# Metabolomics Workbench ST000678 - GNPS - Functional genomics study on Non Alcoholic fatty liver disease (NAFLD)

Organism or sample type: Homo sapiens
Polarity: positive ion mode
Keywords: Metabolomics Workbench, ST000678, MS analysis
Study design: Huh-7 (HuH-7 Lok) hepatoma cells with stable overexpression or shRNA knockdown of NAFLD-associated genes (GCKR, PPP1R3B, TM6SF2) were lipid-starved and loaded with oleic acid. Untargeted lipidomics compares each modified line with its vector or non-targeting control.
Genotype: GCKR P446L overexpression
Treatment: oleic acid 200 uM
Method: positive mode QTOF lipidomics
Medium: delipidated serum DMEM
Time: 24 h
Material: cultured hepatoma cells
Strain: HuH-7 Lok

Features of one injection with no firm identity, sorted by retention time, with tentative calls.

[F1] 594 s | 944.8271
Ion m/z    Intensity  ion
339.2878   11.40      C21H39O3+
577.5167   9.42       C37H69O4+
591.4948   13.59      C37H67O5+
593.5181   3.62
598.4957   5.77
599.5031   41.96      C39H67O4+
601.5159   11.94      C39H69O4+
603.5329   100.00     C39H71O4+
604.5361   6.50
605.5451   13.38
617.5148   21.83      C39H69O5+
619.5285   78.78      C39H71O5+
621.4846   9.83
621.5300   6.09
623.5031   3.58
627.5312   16.40      C41H71O4+
629.5496   59.26      C41H73O4+
631.5661   17.34      C41H75O4+
643.5176   5.15
645.5458   74.51      C41H73O5+
647.5070   11.24      C39H69NO6+•
649.5165   4.02
657.5826   11.64      C43H77O4+
671.5561   4.20       C43H75O5+
673.5263   6.21
675.5249   6.92
909.7879   43.82      C59H105O6+ (H2O + NH3 lost)
927.7983   70.50      C59H107O7+ (NH3 lost)
ID: C59H110NO7+; most likely C59H106O7 as [M+NH4]+. No structure assigned. Class: Glycerolipids.

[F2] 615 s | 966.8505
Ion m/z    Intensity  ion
88.1127    10.57
369.3526   0.56       C27H45+
573.4919   1.11
575.5051   0.57
577.5169   1.15       C37H69O4+
604.5349   0.68
931.8618   0.52
949.7664   1.05
963.6877   0.60
963.7780   0.69
966.8410   100.00     C62H112NO6+ (precursor)
ID: Best ion formula, uncertain: C62H112NO6+. A better scan would help confirm this.

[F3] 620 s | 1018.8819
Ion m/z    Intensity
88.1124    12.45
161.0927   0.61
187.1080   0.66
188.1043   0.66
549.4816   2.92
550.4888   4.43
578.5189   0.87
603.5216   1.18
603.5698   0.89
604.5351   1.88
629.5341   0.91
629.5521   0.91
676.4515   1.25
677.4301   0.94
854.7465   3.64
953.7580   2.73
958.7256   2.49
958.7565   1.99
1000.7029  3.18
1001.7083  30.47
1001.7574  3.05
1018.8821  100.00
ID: Best ion formula, uncertain: C66H116NO6+. A better scan would help confirm this.

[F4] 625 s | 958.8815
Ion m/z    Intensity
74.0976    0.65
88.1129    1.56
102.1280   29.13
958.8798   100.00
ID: Best ion formula, uncertain: C61H116NO6+. Class: Glycerolipids. A better scan would help confirm this.

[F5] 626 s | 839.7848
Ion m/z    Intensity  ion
537.4869   2.90       C34H65O4+
538.4915   7.67
539.4923   11.87
540.4954   9.38       C33H66NO4+
549.4839   0.80       C30H65N2O6+
550.4881   2.72
551.4958   4.90
552.5032   4.24
553.5074   1.47
554.5130   1.37       C34H68NO4+
563.4996   2.26       C31H67N2O6+
564.5048   7.87
565.5094   14.25
566.5115   13.29      C35H68NO4+
567.5185   2.68
568.5279   2.31       C35H70NO4+
577.5169   1.07       C32H69N2O6+
578.5233   5.37
579.5263   10.12
580.5275   9.44       C36H70NO4+
593.5409   1.81
594.5387   1.75
822.7404   0.61
839.7805   100.00     C51H103N2O6+ (precursor)
ID: Best ion formula, uncertain: C51H103N2O6+. This ion alone may not settle the call.

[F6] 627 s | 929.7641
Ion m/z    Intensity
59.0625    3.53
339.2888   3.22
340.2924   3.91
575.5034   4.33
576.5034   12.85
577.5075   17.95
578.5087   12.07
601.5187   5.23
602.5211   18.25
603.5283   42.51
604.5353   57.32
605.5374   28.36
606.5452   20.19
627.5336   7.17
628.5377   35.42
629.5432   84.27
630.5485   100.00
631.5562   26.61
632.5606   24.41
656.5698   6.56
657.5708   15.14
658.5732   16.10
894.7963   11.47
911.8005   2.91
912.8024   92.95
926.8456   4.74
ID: Best ion formula, uncertain: C59H102NaO6+. This ion alone may not settle the call.

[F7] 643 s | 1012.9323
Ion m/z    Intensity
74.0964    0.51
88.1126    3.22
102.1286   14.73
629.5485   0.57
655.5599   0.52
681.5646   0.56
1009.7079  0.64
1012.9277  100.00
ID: Best ion formula, uncertain: C65H122NO6+. Class: Glycerolipids. A better scan would help confirm this.

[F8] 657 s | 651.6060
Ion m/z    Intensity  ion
81.0676    1.12
95.0866    0.59
135.1173   0.69
147.1119   0.67
149.1309   1.20
175.1461   0.62
187.1526   0.83
193.1960   0.98
201.1606   0.86
229.1952   1.65       C17H25+
233.2217   0.62
243.2151   2.13
247.2473   0.74
251.2018   0.80
257.2307   0.70
259.2431   1.46       C19H31+
283.2629   1.02
287.2803   2.17
301.2860   0.70
313.2832   0.95
349.3084   1.68       C23H41O2+
363.3286   12.52
369.3521   28.12      C27H45+
375.3242   1.63       C25H43O2+
443.3926   1.27
511.4386   1.22
539.4830   0.78
651.6091   100.00     C45H79O2+ (precursor)
ID: Probably CE 18:1, C45H78O2, as [M+H]+. A better scan would help confirm this.

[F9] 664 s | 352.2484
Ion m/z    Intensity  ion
74.0971    100.00     C4H12N+
251.1416   8.40
279.0874   3.80
310.2113   4.00
352.2495   37.98      C20H34NO4+ (precursor)
ID: Composition C20H34NO4+; not identified further. A better scan would help confirm this.

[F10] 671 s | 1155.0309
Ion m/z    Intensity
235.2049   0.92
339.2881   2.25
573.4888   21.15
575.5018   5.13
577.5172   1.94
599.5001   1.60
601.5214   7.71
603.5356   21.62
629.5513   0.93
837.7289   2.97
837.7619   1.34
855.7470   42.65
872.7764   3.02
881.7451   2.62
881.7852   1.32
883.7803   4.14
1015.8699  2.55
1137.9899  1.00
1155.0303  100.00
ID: Tentatively CCCCCC=CCC=CCCCCCCCC(=O)OCC(COC(=O)CCCCCCCC=CCC=CCCCCC)OC(=O)CCCCCC(CCCCCCCCCCC)OC(=O)CCCCCCCCCCCCCCC or a related isomer (C73H132O8, [M+NH4]+).

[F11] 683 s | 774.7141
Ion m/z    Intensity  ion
161.1322   2.02
369.3518   100.00     C27H45+
389.3416   2.97
757.6844   12.50      C53H89O2+ (NH3 lost)
774.7130   48.71      C53H92NO2+ (precursor)
ID: Tentatively the lipid CE 26:4 (C53H88O2, [M+NH4]+).

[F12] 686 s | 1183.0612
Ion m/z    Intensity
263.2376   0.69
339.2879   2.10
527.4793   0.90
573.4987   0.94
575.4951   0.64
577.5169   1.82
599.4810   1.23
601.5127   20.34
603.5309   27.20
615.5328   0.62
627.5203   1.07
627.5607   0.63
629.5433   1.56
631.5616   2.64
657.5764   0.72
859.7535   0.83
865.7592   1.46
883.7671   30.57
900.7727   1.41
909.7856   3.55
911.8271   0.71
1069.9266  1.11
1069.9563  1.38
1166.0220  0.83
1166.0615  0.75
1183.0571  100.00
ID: C75H140NO8+; most likely C75H136O8 as [M+NH4]+. No structure assigned.

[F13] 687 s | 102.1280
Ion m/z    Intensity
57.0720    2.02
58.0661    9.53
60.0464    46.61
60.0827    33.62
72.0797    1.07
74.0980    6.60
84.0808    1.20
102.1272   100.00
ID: Best ion formula, uncertain: C6H16N+. May be an in-source fragment.

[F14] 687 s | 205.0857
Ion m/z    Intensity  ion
63.9327    2.11
65.0393    2.37
93.0356    3.27
119.9774   3.18
121.0286   8.84       C7H5O2+ (C5H8O lost)
122.9438   3.28
127.9518   2.99
149.0227   100.00     C8H5O3+ (C4H8 lost)
163.9680   19.87
169.9643   4.40
170.9697   2.93
186.9932   2.09
187.9952   3.62
205.0877   6.75       C12H13O3+ (precursor)
ID: [M+H-H2O]+ of C12H14O4; probably Monobutyl phthalate, CCCCOC(=O)c1ccccc1C(=O)O or a near isomer. Class: Benzene and substituted derivatives.
Structure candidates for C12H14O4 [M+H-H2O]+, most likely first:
  Monobutyl phthalate, CCCCOC(=O)c1ccccc1C(=O)O (40%)
  something else (60%)

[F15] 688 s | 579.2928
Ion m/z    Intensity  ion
301.1411   100.00     C16H22NaO4+
579.2963   19.92      C32H44NaO8+ (precursor)
ID: Composition C32H44NaO8+; not identified further. A better scan would help confirm this.
